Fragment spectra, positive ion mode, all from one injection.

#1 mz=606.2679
98.060=648 "C5H8NO+"
99.044=289 "C5H7O2+"
110.096=248 "C7H12N+"
129.010=193 "C7H6K+"
154.086=345 "C8H12NO2+"
208.134=333 "C12H18NO2+"
252.160=1000 "C14H22NO3+"
253.167=237 "C14H23NO3+•"
268.155=396 "C14H22NO4+"
296.186=154 "C16H26NO4+"
304.192=384
334.164=271
338.198=318
512.242=253 "C27H39KNO6+ (C2H6O4 lost)"
Assignment: Ion C29H45KNO10+, likely [M+K]+ of C29H45NO10; structure open. This ion alone may not settle the call. Retention 6.5 min.

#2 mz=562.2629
98.060=614 "C5H8NO+"
206.079=352 "C9H13NNaO3+"
208.134=358 "C12H18NO2+"
232.132=274
304.192=305
334.163=352
340.190=886
342.205=372
358.201=274 "C21H28NO4+"
374.196=288 "C21H28NO5+"
398.196=308
400.212=1000 "C23H30NO5+"
502.280=507
562.266=484 "C27H41NNaO10+ (precursor)"
Assignment: Ion C27H41NNaO10+, likely [M+Na]+ of C27H41NO10; structure open. This scan alone may not settle the call. Retention 6.5 min.

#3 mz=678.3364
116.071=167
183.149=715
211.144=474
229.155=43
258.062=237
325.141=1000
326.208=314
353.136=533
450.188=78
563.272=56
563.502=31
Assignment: By mass alone: 116.071 C5H10NO2+. Formula candidates: C35H49N3NaO9+, score 0.18. Retention 6.5 min.

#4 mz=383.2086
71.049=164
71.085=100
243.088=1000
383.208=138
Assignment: Formula candidates: C21H27N4O3+, score 0.74. The first would be C21H26N4O3 as [M+H]+. Under C21H27N4O3+: fragment formulas: 243.088 C12H11N4O2+, 71.085 C5H11+, 71.049 C4H7O+. Retention 6.6 min.

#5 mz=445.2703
96.044=160 "C5H6NO+"
98.060=1000 "C5H8NO+"
99.044=166 "C5H7O2+"
107.086=89 "C8H11+"
121.065=99 "C8H9O+"
136.076=142 "C8H10NO+"
150.091=104 "C9H12NO+"
154.086=288 "C8H12NO2+"
157.101=78 "C12H13+"
208.134=439 "C12H18NO2+"
330.208=321 "C23H26N2+•"
348.218=579 "C20H30NO4+ (C5H7NO lost)"
427.260=159 "C25H35N2O4+ (H2O lost)"
445.272=800 "C25H37N2O5+ (precursor)"
Assignment: Ion formula probably C25H37N2O5+. Retention 6.6 min.

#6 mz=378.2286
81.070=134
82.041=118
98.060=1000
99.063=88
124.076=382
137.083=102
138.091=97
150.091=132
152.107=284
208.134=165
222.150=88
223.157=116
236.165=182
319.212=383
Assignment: By mass alone: 152.107 C9H14NO+, 150.091 C9H12NO+, 124.076 C7H10NO+, 98.060 C5H8NO+, 81.070 C6H9+. Retention 6.6 min.

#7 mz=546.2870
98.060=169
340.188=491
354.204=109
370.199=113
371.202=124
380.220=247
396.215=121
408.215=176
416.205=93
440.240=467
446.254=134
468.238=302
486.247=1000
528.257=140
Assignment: Neutral losses: C6H6 to 468.238. By mass alone: 98.060 C5H8NO+. Retention 6.6 min.

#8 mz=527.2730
98.060=71 "C5H8NO+"
148.036=103 "C6H7NNaO2+"
288.156=32
341.194=39
342.203=346 "C19H29NNaO3+"
354.203=67 "C20H29NNaO3+"
370.198=276 "C20H29NNaO4+"
397.210=214 "C21H30N2NaO4+"
449.241=49 "C25H34N2NaO4+ (C2H6O3 lost)"
467.251=1000 "C25H36N2NaO5+ (C2H4O2 lost)"
527.271=677 "C27H40N2NaO7+ (precursor)"
Assignment: Ion C27H40N2NaO7+, likely [M+Na]+ of C27H40N2O7; structure open. This ion alone may not settle the call. Retention 6.6 min.

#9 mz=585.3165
98.060=327 "C5H8NO+"
154.086=131 "C8H12NO2+"
208.133=59 "C12H18NO2+"
268.155=60 "C14H22NO4+"
318.206=1000 "C19H28NO3+"
319.214=128 "C19H29NO3+•"
378.229=93 "C21H32NO5+"
410.233=184 "C25H32NO4+"
428.244=79 "C25H34NO5+"
461.274=66
462.274=216 "C25H38N2O6+•"
507.286=76 "C30H39N2O5+ (C2H6O3 lost)"
525.295=449 "C30H41N2O6+ (C2H4O2 lost)"
585.316=116 "C32H45N2O8+ (precursor)"
Assignment: Ion C32H45N2O8+, likely [M+H]+ of C32H44N2O8; structure open. Retention 6.6 min.

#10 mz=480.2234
98.060=280 "C5H8NO+"
99.044=53 "C5H7O2+"
154.086=87 "C8H12NO2+"
180.138=36
208.133=315 "C12H18NO2+"
247.097=46 "C14H15O4+"
249.112=65 "C14H17O4+"
268.155=40 "C14H22NO4+"
287.128=48 "C17H19O4+"
305.137=42 "C17H21O5+"
348.179=48 "C19H26NO5+"
374.197=107 "C21H28NO5+"
402.192=1000 "C22H28NO6+ (C2H6O3 lost)"
420.199=33
Assignment: Ion C24H34NO9+, likely [M+H]+ of C24H33NO9; structure open. Retention 6.6 min.

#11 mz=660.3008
355.174=41
371.169=88
372.177=108
373.185=1000
507.183=33
508.192=117
509.200=256 "C24H30N4NaO7+"
524.283=582 "C26H39N5NaO5+"
660.300=446 "C33H43N5NaO8+ (precursor)"
Assignment: Ion C33H43N5NaO8+, likely [M+Na]+ of C33H43N5O8; structure open. This ion alone may not settle the call. Retention 6.7 min.

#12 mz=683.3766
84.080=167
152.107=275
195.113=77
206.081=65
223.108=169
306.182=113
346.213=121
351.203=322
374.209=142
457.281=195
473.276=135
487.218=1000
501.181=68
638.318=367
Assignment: Neutral losses: C2H7N to 638.318. By mass alone: 84.080 C5H10N+. Formula candidates: C34H55N2O12+, score 0.10. Retention 6.7 min.

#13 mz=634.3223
98.060=64 "C5H8NO+"
171.062=55 "C6H12NaO4+"
259.079=553 "C9H16NaO7+"
316.227=111 "C20H30NO2+"
338.209=377 "C20H29NNaO2+"
340.189=51 "C19H27NNaO3+"
398.231=455
402.225=81 "C21H33NNaO5+"
468.272=99
472.267=376 "C25H39NNaO6+"
504.257=406 "C25H39NNaO8+"
530.308=146 "C28H45NNaO7+"
574.299=514 "C29H45NNaO9+ (C2H4O2 lost)"
634.319=1000 "C31H49NNaO11+ (precursor)"
Assignment: Ion C31H49NNaO11+, likely [M+Na]+ of C31H49NO11; structure open. This scan alone may not settle the call. Retention 6.7 min.

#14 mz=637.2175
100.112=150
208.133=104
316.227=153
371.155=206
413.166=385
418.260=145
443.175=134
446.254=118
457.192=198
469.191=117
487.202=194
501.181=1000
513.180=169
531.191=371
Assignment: By mass alone: 100.112 C6H14N+. Retention 6.7 min.

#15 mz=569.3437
98.060=502 "C5H8NO+"
99.044=95 "C5H7O2+"
110.096=97 "C7H12N+"
128.107=153 "C7H14NO+"
154.086=455 "C8H12NO2+"
162.091=103 "C10H12NO+"
208.133=144 "C12H18NO2+"
268.155=283 "C14H22NO4+"
318.207=194 "C19H28NO3+"
330.206=116 "C20H28NO3+"
410.233=150
428.243=315
446.254=1000
464.264=278 "C25H38NO7+"
Assignment: Ion C29H49N2O9+, likely [M+NH4]+ of C29H45NO9; structure open. Retention 6.7 min.

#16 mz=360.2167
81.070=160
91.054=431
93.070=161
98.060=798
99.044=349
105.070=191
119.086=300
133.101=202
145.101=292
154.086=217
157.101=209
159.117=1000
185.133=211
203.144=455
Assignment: Formula candidates: C21H30NO4+, score 0.81. Under C21H30NO4+: assigned ions: 203.144 C14H19O+, 185.133 C14H17+, 159.117 C12H15+, 157.101 C12H13+, 154.086 C8H12NO2+, 145.101 C11H13+, 133.101 C10H13+, 119.086 C9H11+, 105.070 C8H9+, 99.044 C5H7O2+, 93.070 C7H9+, 91.054 C7H7+, 81.070 C6H9+. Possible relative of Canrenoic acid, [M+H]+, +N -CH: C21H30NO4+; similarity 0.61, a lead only. Retention 6.8 min.

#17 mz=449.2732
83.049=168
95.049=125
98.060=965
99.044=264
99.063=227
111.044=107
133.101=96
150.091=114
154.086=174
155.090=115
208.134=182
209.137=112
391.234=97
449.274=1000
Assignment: By mass alone: 154.086 C8H12NO2+, 133.101 C10H13+, 111.044 C6H7O2+, 99.044 C5H7O2+, 98.060 C5H8NO+, 95.049 C6H7O+, 83.049 C5H7O+. Retention 6.8 min.

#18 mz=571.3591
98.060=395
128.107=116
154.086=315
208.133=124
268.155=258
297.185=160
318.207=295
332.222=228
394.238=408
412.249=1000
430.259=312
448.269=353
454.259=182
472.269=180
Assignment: By mass alone: 154.086 C8H12NO2+, 128.107 C7H14NO+, 98.060 C5H8NO+. Retention 6.8 min.

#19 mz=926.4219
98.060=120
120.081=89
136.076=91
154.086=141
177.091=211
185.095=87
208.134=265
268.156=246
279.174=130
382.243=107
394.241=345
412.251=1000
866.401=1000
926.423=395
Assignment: Neutral losses: C2H4O2 to 866.401. By mass alone: 154.086 C8H12NO2+, 136.076 C8H10NO+, 120.081 C8H10N+, 98.060 C5H8NO+. Retention 6.8 min.

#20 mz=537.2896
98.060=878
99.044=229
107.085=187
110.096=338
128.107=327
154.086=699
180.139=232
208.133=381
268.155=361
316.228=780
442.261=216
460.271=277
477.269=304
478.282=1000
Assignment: Ion C28H42NO9+, likely [M+H]+ of C28H41NO9; structure open. What was isolated is the M+1 isotope of that ion. Retention 6.8 min.

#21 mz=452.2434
97.065=178 "C6H9O+"
98.060=788 "C5H8NO+"
99.044=294 "C5H7O2+"
154.086=1000 "C8H12NO2+"
162.091=199 "C10H12NO+"
193.101=145 "C15H13+"
195.117=213 "C15H15+"
235.149=152 "C18H19+"
237.128=515 "C17H17O+"
251.143=529 "C18H19O+"
277.160=472 "C20H21O+"
295.170=864 "C20H23O2+"
312.197=211 "C20H26NO2+"
392.224=198 "C25H30NO3+ (C2H4O2 lost)"
Assignment: Ion formula probably C27H34NO5+. Retention 6.9 min.

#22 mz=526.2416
98.060=228 "C5H8NO+"
99.044=56 "C5H7O2+"
99.063=34
110.096=60 "C7H12N+"
128.108=40 "C7H14NO+"
154.087=138 "C8H12NO2+"
208.134=141 "C12H18NO2+"
268.155=38 "C14H22NO4+"
396.180=173
426.230=48
444.241=71
448.264=87
466.222=593
526.243=1000 "C27H37NNaO8+ (precursor)"
Assignment: Ion C27H37NNaO8+, likely [M+Na]+ of C27H37NO8; structure open. Retention 6.9 min.

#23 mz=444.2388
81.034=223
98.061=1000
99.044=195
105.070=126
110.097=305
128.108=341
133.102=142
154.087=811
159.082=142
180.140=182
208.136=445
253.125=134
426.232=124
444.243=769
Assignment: By mass alone: 110.097 C7H12N+, 105.070 C8H9+, 99.044 C5H7O2+, 98.061 C5H8NO+, 81.034 C5H5O+. Retention 7.0 min.

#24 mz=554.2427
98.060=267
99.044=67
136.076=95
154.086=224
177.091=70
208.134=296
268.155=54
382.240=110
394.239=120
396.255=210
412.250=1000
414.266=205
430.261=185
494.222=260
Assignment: Formula candidates: C27H40NO9S+, score 0.63. Under C27H40NO9S+: fragments: 494.222 C25H36NO7S+, 394.239 C22H36NO3S+, 382.240 C21H36NO3S+, 268.155 C14H22NO4+, 208.134 C12H18NO2+, 177.091 C11H13O2+, 154.086 C8H12NO2+, 136.076 C8H10NO+, 99.044 C5H7O2+, 98.060 C5H8NO+. Retention 7.0 min.

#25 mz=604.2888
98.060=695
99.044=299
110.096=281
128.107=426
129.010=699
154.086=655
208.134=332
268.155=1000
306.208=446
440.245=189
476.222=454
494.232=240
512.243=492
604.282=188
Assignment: By mass alone: 154.086 C8H12NO2+, 128.107 C7H14NO+, 110.096 C7H12N+, 99.044 C5H7O2+, 98.060 C5H8NO+. Retention 7.0 min.

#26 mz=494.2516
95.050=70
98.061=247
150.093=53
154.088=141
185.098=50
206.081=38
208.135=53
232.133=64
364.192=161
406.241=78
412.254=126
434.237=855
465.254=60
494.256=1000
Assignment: By mass alone: 98.061 C5H8NO+, 95.050 C6H7O+. Retention 7.0 min.

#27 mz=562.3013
98.059=689 "C5H8NO+"
110.096=86 "C7H12N+"
150.091=87 "C9H12NO+"
154.085=210 "C8H12NO2+"
185.095=110 "C13H13O+"
208.132=131 "C12H18NO2+"
268.154=79 "C14H22NO4+"
394.238=94 "C25H32NO3+"
411.241=274 "C25H33NO4+•"
412.249=488 "C25H34NO4+"
466.258=70 "C28H36NO5+ (C2H8O4 lost)"
484.269=865 "C28H38NO6+ (C2H6O3 lost)"
502.279=1000 "C28H40NO7+ (C2H4O2 lost)"
562.297=82 "C30H44NO9+ (precursor)"
Assignment: [M+H-H2O]+ of C30H45NO10; a weak lead is CC(=O)OCC1(O)CC(C=CC(C)=CCC2OC(C)C(NC(=O)C=CC(C)OC(C)=O)CC2C)OC(CC(=O)O)C1 or something close to it. Retention 7.0 min.

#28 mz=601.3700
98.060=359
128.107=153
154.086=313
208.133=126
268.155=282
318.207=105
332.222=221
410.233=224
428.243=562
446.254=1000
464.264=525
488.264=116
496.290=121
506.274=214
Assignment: By mass alone: 154.086 C8H12NO2+, 128.107 C7H14NO+, 98.060 C5H8NO+. Retention 7.0 min.

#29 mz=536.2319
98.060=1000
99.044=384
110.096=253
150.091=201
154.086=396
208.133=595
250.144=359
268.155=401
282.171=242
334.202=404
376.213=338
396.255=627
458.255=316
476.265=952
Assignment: Formula candidates: C27H38NO8S+, score 0.55. Under C27H38NO8S+: main product ions: 476.265 C26H38NO7+, 458.255 C26H36NO6+, 396.255 C25H34NO3+, 334.202 C19H28NO4+, 282.171 C15H24NO4+, 268.155 C14H22NO4+, 250.144 C14H20NO3+, 208.133 C12H18NO2+, 154.086 C8H12NO2+, 150.091 C9H12NO+, 110.096 C7H12N+, 99.044 C5H7O2+, 98.060 C5H8NO+. Retention 7.0 min.

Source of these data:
Source: Burkholderia
Instrument: Orbitrap ID-X
Method: Orbitrap ID-X LC-MS/MS
Extract: butanol
Medium: M9
Dataset: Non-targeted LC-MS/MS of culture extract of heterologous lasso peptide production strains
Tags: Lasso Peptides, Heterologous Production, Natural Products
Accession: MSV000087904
